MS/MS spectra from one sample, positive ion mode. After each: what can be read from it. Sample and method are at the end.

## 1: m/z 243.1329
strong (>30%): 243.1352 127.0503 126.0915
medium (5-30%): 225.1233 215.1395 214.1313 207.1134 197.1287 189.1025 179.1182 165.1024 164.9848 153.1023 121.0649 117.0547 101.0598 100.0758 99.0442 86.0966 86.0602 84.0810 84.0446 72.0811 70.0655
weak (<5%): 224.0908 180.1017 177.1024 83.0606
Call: Tentative composition C11H19N2O4+. (p = 0.59). It comes off at 35 s.
Annotated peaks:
70.0655: C4H8N+
72.0811: C4H10N+
83.0606: C4H7N2+
84.0446: C4H6NO+
84.0810: C5H10N+
86.0602: C4H8NO+
86.0966: C5H12N+
99.0442: C5H7O2+
100.0758: C5H10NO+
101.0598: C5H9O2+
117.0547: C5H9O3+
121.0649: C8H9O+
126.0915: C7H12NO+
127.0503: C5H7N2O2+
153.1023: C8H13N2O+ (C3H6O3 lost)
165.1024: C9H13N2O+ (C2H6O3 lost)
177.1024: C10H13N2O+ (CH6O3 lost)
179.1182: C10H15N2O+ (CH2O2 + H2O lost)
180.1017: C10H14NO2+ (CH5NO2 lost)
189.1025: C11H13N2O+ (3 H2O lost)
197.1287: C10H17N2O2+ (CH2O2 lost)
207.1134: C11H15N2O2+ (2 H2O lost)
215.1395: C10H19N2O3+ (CO lost)
225.1233: C11H17N2O3+ (H2O lost)
243.1352: C11H19N2O4+ (precursor)

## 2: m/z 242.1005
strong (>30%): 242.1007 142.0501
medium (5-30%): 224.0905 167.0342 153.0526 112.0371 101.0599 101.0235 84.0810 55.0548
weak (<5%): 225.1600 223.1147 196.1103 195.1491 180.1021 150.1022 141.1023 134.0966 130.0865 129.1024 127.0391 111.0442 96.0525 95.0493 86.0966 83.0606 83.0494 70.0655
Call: [M+Na]+ of C9H17NO5; probably pantothenic acid, CC(C)(CO)C(O)C(=O)NCCC(=O)O or a near isomer. A better scan would help confirm this. (p = 0.72). It comes off at 45 s.
Annotated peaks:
55.0548: C4H7+
70.0655: C4H8N+
83.0494: C5H7O+
84.0810: C5H10N+
86.0966: C5H12N+
95.0493: C6H7O+
101.0235: C4H5O3+
101.0599: C5H9O2+
111.0442: C6H7O2+
112.0371: C3H7NNaO2+
127.0391: C6H7O3+
130.0865: C6H12NO2+
142.0501: C6H8NO3+
153.0526: C6H10NaO3+ (C3H7NO2 lost)
224.0905: C9H15NNaO4+ (H2O lost)
242.1007: C9H17NNaO5+ (precursor)
Ranked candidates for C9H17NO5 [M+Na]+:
pantothenic acid, CC(C)(CO)C(O)C(=O)NCCC(=O)O 0.40
something else 0.60

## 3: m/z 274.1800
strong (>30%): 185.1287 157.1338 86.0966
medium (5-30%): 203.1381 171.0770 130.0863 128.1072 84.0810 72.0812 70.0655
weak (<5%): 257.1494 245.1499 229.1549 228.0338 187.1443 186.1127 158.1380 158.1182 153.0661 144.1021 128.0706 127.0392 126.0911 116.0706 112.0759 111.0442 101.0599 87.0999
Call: Small ions: 86.0966 C5H12N+, 84.0810 C5H10N+, 72.0812 C4H10N+, 70.0655 C4H8N+. No formula scored well. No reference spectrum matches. It comes off at 45 s.

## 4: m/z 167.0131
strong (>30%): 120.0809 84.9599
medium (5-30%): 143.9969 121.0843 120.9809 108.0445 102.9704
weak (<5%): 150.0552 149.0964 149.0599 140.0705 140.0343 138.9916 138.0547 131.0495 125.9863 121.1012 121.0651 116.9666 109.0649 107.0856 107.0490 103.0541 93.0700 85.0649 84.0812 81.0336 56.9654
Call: Probably not a sample metabolite as such: calcium adduct ion, CaC5H7N2O2+. A better scan would help confirm this. (p = 0.84). It comes off at 46 s.

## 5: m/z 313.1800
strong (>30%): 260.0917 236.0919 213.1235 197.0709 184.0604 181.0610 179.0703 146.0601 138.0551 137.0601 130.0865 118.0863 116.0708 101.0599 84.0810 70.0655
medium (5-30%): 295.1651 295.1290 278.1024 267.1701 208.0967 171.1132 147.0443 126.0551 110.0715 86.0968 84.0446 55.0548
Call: Small ions: 118.0863 C5H12NO2+, 86.0968 C5H12N+, 84.0810 C5H10N+, 84.0446 C4H6NO+, 70.0655 C4H8N+, 55.0548 C4H7+. No formula scored well. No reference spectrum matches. It comes off at 44 s.

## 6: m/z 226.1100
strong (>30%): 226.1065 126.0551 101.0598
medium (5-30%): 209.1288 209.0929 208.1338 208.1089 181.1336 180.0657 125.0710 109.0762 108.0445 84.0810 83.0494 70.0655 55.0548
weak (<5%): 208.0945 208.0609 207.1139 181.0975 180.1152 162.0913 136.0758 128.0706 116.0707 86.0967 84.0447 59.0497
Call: Small ions: 109.0762 C6H9N2+, 86.0967 C5H12N+, 84.0810 C5H10N+, 70.0655 C4H8N+, 59.0497 C3H7O+, 55.0548 C4H7+. No formula scored well. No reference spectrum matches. It comes off at 41 s.

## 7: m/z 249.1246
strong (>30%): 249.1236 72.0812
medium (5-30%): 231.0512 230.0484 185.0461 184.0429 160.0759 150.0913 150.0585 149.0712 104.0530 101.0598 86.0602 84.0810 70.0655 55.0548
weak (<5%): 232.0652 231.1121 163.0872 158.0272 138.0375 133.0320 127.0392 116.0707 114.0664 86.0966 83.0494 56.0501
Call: Tentative formulas, best first: C13H17N2O3+ 0.63. If right, neutral C13H16N2O3, [M+H]+. Assuming C13H17N2O3+: peaks explained: 231.1121 C13H15N2O2+, 160.0759 C10H10NO+, 150.0913 C9H12NO+, 149.0712 C8H9N2O+, 101.0598 C5H9O2+, 86.0966 C5H12N+, 86.0602 C4H8NO+, 84.0810 C5H10N+, 83.0494 C5H7O+, 72.0812 C4H10N+, 70.0655 C4H8N+, 56.0501 C3H6N+, 55.0548 C4H7+. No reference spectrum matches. It comes off at 40 s.

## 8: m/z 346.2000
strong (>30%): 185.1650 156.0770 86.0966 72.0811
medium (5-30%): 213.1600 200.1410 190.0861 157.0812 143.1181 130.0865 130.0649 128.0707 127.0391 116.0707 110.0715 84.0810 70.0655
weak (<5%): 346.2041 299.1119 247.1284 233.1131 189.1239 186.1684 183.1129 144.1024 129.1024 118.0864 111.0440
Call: Tentatively Leu-Val-Asp, CC(C)CC(N)C(=O)NC(C(=O)NC(CC(=O)O)C(=O)O)C(C)C or a related isomer (C15H27N3O6, [M+H]+). Class: Polypeptides. (p = 0.50). It comes off at 43 s.
Annotated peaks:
70.0655: C4H8N+
72.0811: C4H10N+
84.0810: C5H10N+
86.0966: C5H12N+
110.0715: C5H8N3+
111.0440: C6H7O2+
116.0707: C5H10NO2+
127.0391: C6H7O3+
128.0707: C6H10NO2+
129.1024: C6H13N2O+
130.0649: C9H8N+
130.0865: C6H12NO2+
143.1181: C7H15N2O+
156.0770: C6H10N3O2+
185.1650: C10H21N2O+
189.1239: C8H17N2O3+
190.0861: C11H12NO2+
213.1600: C11H21N2O2+
233.1131: C9H17N2O5+

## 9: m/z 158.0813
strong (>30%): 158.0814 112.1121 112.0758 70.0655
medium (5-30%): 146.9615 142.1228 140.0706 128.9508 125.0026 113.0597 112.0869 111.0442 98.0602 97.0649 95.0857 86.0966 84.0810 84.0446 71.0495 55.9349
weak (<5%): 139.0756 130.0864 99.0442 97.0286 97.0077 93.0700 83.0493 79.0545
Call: Likely N-acetylproline, CC(=O)N1CCCC1C(=O)O (C7H11NO3, [M+H]+). Class: Carboxylic acids and derivatives. (p = 0.76). It comes off at 37 s.
Annotated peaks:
70.0655: C4H8N+ pyrrolinium (proline/pyrrolidine immonium)
71.0495: C4H7O+ (C3H5NO2 lost)
79.0545: C6H7+ (CH5NO3 lost)
83.0493: C5H7O+ (C2H5NO2 lost)
84.0446: C4H6NO+ (C3H6O2 lost)
84.0810: C5H10N+ (C2H2O3 lost)
86.0966: C5H12N+ (C2O3 lost)
97.0286: C5H5O2+ (C2H7NO lost)
97.0649: C6H9O+ (CH3NO2 lost)
98.0602: C5H8NO+ (C2H4O2 lost)
99.0442: C5H7O2+ (C2H5NO lost)
111.0442: C6H7O2+ (CH5NO lost)
112.0758: C6H10NO+ (CH2O2 lost)
113.0597: C6H9O2+ (CH3NO lost)
130.0864: C6H12NO2+ (CO lost)
140.0706: C7H10NO2+ (H2O lost)
158.0814: C7H12NO3+ (precursor)
Ranked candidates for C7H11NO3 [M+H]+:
N-acetylproline, CC(=O)N1CCCC1C(=O)O 0.76
something else 0.24

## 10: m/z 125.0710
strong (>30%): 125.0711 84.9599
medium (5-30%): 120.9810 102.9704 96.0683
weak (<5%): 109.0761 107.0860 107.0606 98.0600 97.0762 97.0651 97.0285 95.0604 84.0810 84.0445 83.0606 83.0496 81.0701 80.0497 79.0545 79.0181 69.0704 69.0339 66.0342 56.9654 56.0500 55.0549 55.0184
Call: Tentative composition C6H9N2O+. May be an in-source fragment. It comes off at 39 s.

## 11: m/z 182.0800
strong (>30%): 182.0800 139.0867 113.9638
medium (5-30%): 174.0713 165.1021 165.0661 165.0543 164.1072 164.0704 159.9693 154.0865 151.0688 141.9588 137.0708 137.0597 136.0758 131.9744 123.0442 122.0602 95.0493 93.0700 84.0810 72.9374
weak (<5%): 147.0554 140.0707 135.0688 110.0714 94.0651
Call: C9H12NO3+; most likely C9H11NO3 as [M+H]+. No structure assigned. It comes off at 40 s.

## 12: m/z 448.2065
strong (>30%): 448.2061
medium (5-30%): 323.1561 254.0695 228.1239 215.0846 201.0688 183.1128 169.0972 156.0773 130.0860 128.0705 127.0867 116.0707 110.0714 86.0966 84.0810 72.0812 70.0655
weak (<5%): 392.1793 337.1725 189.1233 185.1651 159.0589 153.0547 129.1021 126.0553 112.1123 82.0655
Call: Tentative formulas, best first: C22H30N3O7+ 0.61. If right, neutral C22H29N3O7, [M+H]+. Assuming C22H30N3O7+: assigned ions: 228.1239 C11H18NO4+, 215.0846 C17H11+, 201.0688 C16H9+, 189.1233 C8H17N2O3+, 185.1651 C10H21N2O+, 183.1128 C9H15N2O2+, 169.0972 C8H13N2O2+, 156.0773 C6H10N3O2+, 153.0547 C8H9O3+, 130.0860 C6H12NO2+, 129.1021 C6H13N2O+, 128.0705 C6H10NO2+, 127.0867 C6H11N2O+, 126.0553 C6H8NO2+, 116.0707 C5H10NO2+, 112.1123 C7H14N+, 110.0714 C5H8N3+, 86.0966 C5H12N+, 84.0810 C5H10N+, 82.0655 C5H8N+, 72.0812 C4H10N+, 70.0655 C4H8N+. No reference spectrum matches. It comes off at 44 s.

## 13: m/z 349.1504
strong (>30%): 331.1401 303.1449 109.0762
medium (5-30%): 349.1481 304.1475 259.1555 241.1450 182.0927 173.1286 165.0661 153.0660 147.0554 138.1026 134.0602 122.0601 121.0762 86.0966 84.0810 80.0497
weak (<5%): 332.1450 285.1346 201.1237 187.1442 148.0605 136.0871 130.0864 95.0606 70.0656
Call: Tentative composition C16H21N4O5+. (p = 0.54). It comes off at 35 s.
Annotated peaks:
80.0497: C5H6N+
84.0810: C5H10N+
86.0966: C5H12N+
109.0762: C6H9N2+
121.0762: C7H9N2+
122.0601: C7H8NO+
134.0602: C8H8NO+
136.0871: C7H10N3+
138.1026: C7H12N3+
147.0554: C8H7N2O+
153.0660: C7H9N2O2+
165.0661: C8H9N2O2+
173.1286: C8H17N2O2+
182.0927: C8H12N3O2+
201.1237: C9H17N2O3+
259.1555: C14H19N4O+ (C2H2O4 lost)
303.1449: C15H19N4O3+ (CH2O2 lost)
331.1401: C16H19N4O4+ (H2O lost)
349.1481: C16H21N4O5+ (precursor)

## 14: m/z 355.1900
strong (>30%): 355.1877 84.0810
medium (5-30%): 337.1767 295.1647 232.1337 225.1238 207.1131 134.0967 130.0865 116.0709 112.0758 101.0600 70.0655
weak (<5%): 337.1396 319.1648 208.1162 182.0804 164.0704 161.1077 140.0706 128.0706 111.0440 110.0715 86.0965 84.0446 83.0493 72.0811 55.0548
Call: Small ions: 161.1077 C10H13N2+, 134.0967 C9H12N+, 116.0709 C5H10NO2+, 86.0965 C5H12N+, 84.0810 C5H10N+, 84.0446 C4H6NO+, 72.0811 C4H10N+, 70.0655 C4H8N+, 55.0548 C4H7+. Tentative formulas, best first: C14H31N2O6S+ 0.14. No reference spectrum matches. It comes off at 42 s.

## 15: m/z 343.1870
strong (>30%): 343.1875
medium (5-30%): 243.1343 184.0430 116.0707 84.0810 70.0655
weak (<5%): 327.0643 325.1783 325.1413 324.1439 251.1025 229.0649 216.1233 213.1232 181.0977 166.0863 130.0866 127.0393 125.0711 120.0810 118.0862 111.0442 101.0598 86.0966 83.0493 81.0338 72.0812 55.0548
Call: Mass differences fit H2O to 325.1783. Small ions: 120.0810 C8H10N+, 118.0862 C5H12NO2+, 116.0707 C5H10NO2+, 86.0966 C5H12N+, 84.0810 C5H10N+, 72.0812 C4H10N+, 70.0655 C4H8N+, 55.0548 C4H7+. No formula scored well. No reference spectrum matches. It comes off at 39 s.

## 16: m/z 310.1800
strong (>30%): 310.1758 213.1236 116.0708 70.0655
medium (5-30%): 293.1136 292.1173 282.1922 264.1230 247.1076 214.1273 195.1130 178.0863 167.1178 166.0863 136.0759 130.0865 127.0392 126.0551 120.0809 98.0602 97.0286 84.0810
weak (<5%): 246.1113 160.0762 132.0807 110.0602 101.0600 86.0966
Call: Tentative formulas, best first: C12H28N3O4S+ 0.58. If right, neutral C12H27N3O4S, [M+H]+. Assuming C12H28N3O4S+: fragments: 213.1236 C10H17N2O3+, 195.1130 C10H15N2O2+, 167.1178 C9H15N2O+, 166.0863 C9H12NO2+, 160.0762 C10H10NO+, 136.0759 C8H10NO+, 132.0807 C9H10N+, 130.0865 C6H12NO2+, 127.0392 C6H7O3+, 126.0551 C6H8NO2+, 120.0809 C8H10N+, 116.0708 C5H10NO2+, 110.0602 C6H8NO+, 101.0600 C5H9O2+, 98.0602 C5H8NO+, 97.0286 C5H5O2+, 86.0966 C5H12N+, 84.0810 C5H10N+, 70.0655 C4H8N+. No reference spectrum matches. It comes off at 41 s.

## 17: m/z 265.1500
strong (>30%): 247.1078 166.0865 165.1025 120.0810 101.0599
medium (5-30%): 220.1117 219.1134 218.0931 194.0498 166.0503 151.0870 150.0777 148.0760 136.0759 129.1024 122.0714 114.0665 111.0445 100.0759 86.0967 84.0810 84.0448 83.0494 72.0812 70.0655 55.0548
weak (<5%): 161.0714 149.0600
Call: Small ions: 120.0810 C8H10N+, 86.0967 C5H12N+, 84.0810 C5H10N+, 84.0448 C4H6NO+, 72.0812 C4H10N+, 70.0655 C4H8N+, 55.0548 C4H7+. No formula scored well. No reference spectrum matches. It comes off at 36 s.

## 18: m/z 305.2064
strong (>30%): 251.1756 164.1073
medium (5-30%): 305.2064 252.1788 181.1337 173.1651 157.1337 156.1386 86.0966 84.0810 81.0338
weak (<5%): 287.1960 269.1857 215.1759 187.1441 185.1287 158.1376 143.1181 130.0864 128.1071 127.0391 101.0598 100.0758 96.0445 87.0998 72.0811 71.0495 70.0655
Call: Mass differences fit 3 H2O to 251.1756, C5H8O4 to 173.1651. Tentative formulas, best first: C14H29N2O5+ 0.86. If right, neutral C14H28N2O5, [M+H]+. Assuming C14H29N2O5+: main product ions: 251.1756 C14H23N2O2+, 173.1651 C9H21N2O+, 164.1073 C10H14NO+, 157.1337 C8H17N2O+, 156.1386 C9H18NO+, 100.0758 C5H10NO+, 86.0966 C5H12N+, 84.0810 C5H10N+, 81.0338 C5H5O+. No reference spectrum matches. It comes off at 35 s.

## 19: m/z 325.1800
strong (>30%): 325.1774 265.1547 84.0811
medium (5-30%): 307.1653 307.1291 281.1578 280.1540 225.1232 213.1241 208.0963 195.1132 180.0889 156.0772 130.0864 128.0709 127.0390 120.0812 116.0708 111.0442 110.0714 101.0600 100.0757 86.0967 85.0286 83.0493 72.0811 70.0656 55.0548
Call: Small ions: 120.0812 C8H10N+, 116.0708 C5H10NO2+, 86.0967 C5H12N+, 85.0286 C4H5O2+, 84.0811 C5H10N+, 72.0811 C4H10N+, 70.0656 C4H8N+, 55.0548 C4H7+. No formula scored well. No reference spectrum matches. It comes off at 42 s.

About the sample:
Acquired on: Q Exactive
Run type: blank
Method: C18 positive ESI, Q Exactive
Title: Amerindians UrbanizationGradient
Keywords: feces, urine, skin, urban
